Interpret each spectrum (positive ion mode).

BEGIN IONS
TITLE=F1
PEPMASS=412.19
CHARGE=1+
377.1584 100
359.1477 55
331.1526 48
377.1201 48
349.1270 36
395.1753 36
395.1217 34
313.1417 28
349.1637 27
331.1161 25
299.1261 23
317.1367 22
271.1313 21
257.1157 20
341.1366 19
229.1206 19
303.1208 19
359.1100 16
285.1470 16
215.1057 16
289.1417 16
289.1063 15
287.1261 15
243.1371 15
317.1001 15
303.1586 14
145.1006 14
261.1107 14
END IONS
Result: Small ions: 145.1006 C11H13+. Observed at 300 s.

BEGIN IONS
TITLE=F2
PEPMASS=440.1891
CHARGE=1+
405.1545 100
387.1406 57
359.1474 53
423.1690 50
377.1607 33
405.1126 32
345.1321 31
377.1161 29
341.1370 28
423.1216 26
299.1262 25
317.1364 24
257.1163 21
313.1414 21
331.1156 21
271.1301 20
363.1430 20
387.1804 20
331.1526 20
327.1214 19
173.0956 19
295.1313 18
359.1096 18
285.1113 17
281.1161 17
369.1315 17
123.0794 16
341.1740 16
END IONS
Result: Unassigned. Observed at 292 s.

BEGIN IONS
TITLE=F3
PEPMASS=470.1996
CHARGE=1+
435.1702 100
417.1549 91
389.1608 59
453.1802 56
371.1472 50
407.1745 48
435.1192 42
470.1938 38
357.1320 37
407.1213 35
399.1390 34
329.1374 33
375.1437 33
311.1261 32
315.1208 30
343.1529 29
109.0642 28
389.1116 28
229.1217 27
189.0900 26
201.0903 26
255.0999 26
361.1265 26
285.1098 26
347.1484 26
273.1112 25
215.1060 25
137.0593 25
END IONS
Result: Small ions: 137.0593 C8H9O2+, 109.0642 C7H9O+. Observed at 287 s.

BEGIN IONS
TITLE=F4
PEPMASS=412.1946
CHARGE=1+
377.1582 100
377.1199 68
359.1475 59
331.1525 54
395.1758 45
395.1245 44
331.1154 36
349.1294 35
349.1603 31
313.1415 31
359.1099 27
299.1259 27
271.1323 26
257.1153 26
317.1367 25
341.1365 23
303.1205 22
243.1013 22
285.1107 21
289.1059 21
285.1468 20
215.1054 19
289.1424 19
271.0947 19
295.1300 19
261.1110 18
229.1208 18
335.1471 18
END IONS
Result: No annotation. Observed at 293 s.

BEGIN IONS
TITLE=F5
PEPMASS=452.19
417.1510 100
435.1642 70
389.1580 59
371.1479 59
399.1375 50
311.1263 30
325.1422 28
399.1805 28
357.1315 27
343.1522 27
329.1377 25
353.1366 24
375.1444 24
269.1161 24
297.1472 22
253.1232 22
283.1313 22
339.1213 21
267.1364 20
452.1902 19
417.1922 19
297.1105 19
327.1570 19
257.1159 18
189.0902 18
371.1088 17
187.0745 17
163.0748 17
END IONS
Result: No confident match or formula. Observed at 313 s.

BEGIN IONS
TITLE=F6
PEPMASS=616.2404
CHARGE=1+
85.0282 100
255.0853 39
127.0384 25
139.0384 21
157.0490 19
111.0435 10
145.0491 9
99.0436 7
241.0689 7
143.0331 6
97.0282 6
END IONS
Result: Small ions: 157.0490 C7H9O4+, 145.0491 C6H9O4+, 139.0384 C7H7O3+, 127.0384 C6H7O3+, 111.0435 C6H7O2+, 99.0436 C5H7O2+, 97.0282 C5H5O2+, 85.0282 C4H5O2+. Observed at 295 s.

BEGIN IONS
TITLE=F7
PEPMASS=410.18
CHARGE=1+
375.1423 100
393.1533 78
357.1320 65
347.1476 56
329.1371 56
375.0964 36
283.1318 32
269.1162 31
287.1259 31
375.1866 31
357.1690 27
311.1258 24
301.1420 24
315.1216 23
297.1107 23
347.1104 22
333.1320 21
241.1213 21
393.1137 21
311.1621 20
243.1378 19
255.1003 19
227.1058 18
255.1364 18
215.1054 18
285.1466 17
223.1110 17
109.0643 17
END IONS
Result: Small ions: 109.0643 C7H9O+. Observed at 286 s.

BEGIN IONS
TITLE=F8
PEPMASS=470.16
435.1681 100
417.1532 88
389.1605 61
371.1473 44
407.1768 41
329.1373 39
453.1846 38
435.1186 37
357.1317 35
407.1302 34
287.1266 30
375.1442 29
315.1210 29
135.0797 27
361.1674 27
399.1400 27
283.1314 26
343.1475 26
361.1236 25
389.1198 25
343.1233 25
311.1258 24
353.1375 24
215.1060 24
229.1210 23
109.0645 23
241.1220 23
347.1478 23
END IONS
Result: Small ions: 135.0797 C9H11O+, 109.0645 C7H9O+. Observed at 296 s.

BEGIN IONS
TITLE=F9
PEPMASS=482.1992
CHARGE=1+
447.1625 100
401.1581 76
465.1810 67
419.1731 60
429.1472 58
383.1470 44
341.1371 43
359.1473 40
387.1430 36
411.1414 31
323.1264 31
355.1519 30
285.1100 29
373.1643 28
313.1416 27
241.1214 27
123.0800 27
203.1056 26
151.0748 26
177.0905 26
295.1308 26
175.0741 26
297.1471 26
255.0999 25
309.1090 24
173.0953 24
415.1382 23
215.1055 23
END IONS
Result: Small ions: 123.0800 C8H11O+. Observed at 308 s.

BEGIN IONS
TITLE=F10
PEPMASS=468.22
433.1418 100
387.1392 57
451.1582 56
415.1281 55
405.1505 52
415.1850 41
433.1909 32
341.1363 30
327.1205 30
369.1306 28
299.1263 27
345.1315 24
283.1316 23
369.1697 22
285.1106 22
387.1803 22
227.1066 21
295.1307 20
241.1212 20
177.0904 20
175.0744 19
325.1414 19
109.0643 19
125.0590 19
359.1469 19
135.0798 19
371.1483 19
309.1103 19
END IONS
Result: Small ions: 135.0798 C9H11O+, 125.0590 C7H9O2+, 109.0643 C7H9O+. Observed at 298 s.

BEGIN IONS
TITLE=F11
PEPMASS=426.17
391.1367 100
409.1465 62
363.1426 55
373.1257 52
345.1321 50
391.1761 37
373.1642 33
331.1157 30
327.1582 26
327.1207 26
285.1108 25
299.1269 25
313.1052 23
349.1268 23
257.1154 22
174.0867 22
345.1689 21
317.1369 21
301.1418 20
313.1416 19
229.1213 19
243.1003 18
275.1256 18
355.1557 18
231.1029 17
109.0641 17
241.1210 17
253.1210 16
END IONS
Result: Small ions: 174.0867 C6H12N3O3+, 109.0641 C7H9O+. Observed at 283 s.

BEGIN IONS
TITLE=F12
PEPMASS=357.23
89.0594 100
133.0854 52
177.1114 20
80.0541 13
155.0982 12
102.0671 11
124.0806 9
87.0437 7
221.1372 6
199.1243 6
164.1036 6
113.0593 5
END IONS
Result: Small ions: 133.0854 C6H13O3+, 113.0593 C6H9O2+, 89.0594 C4H9O2+, 87.0437 C4H7O2+. Commonly read as 133.0854 (polyethylene glycol unit), 89.0594 (polyethylene glycol unit), though other structures fit. Observed at 291 s.

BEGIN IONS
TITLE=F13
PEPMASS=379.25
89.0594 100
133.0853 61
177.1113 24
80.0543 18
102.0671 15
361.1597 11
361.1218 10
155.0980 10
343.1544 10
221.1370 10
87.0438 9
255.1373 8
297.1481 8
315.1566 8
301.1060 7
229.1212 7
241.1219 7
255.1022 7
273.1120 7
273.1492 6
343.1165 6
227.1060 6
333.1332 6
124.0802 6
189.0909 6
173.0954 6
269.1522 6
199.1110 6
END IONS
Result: Small ions: 133.0853 C6H13O3+, 89.0594 C4H9O2+, 87.0438 C4H7O2+. Commonly read as 133.0853 (polyethylene glycol unit), 89.0594 (polyethylene glycol unit), though other structures fit. Observed at 298 s.

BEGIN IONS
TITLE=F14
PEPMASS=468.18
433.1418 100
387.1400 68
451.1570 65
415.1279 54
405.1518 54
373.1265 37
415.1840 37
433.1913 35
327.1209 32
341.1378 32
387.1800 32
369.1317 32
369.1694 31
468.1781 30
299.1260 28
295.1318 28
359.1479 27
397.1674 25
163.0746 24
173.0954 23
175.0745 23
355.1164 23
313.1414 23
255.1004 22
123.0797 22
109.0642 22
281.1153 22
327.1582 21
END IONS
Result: Reads as metal adduct ion. Observed at 293 s.

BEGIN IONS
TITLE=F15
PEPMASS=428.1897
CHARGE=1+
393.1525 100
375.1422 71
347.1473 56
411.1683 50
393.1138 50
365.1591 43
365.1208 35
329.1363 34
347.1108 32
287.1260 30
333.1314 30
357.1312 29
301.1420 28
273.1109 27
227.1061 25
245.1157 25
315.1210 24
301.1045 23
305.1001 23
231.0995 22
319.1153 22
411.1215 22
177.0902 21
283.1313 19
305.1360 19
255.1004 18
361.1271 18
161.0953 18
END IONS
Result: Unassigned. Observed at 282 s.

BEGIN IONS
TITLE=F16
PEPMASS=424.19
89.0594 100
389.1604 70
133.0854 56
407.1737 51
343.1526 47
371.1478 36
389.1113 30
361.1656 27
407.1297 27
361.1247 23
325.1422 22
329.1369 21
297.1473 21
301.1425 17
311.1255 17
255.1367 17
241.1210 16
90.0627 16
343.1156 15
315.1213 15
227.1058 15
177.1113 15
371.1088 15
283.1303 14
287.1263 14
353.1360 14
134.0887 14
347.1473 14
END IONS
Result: Reads as metal adduct ion. A better scan would help confirm this. Observed at 311 s.

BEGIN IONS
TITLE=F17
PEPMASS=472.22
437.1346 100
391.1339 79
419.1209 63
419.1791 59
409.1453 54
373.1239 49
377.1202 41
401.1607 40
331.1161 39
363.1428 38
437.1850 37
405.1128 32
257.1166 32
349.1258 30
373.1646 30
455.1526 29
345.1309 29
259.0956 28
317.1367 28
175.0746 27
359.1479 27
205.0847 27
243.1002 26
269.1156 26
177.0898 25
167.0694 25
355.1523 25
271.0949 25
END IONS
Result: Unknown. Observed at 283 s.

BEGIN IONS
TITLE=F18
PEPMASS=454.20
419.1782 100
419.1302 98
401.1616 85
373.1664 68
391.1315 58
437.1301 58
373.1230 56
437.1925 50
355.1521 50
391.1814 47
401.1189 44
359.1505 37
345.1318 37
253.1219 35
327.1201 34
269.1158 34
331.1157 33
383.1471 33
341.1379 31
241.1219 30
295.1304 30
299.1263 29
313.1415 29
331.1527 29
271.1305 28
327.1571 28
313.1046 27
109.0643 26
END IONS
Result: Reads as metal adduct ion. Observed at 294 s.

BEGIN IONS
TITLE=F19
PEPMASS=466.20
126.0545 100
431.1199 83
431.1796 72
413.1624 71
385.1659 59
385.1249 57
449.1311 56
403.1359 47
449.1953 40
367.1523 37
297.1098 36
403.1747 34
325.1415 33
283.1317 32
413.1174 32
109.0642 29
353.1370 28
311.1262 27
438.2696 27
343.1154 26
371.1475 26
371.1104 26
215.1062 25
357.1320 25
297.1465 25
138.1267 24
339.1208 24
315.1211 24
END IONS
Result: Small ions: 138.1267 C9H16N+, 126.0545 C6H8NO2+, 109.0642 C7H9O+. Observed at 288 s.

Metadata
Source given for the study: environmental samples
Mass spectrometer: Q Exactive
Method: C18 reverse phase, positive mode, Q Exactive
Setting: Amazon rain-forest soil
Extract: solid phase extraction (PPL), methanol
Material: soil dissolved organic matter
Study: Soil DOM
Repository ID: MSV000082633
